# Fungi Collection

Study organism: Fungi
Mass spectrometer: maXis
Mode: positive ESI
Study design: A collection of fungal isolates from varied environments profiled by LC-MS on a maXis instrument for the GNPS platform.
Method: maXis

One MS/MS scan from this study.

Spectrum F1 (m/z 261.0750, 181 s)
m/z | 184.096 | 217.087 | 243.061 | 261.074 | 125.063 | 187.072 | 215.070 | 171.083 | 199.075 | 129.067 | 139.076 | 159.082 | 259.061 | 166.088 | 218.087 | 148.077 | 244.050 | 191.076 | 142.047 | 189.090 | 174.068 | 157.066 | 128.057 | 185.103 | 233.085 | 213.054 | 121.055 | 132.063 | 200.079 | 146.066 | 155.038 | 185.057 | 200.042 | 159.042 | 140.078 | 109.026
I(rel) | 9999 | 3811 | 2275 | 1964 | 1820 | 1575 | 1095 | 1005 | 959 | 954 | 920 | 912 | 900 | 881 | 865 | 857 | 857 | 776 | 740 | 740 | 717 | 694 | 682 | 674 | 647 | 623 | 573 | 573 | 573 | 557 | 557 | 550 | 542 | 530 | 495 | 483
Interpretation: Tentative composition C14H13O5+. Much of the strong signal is not assigned to this ion.
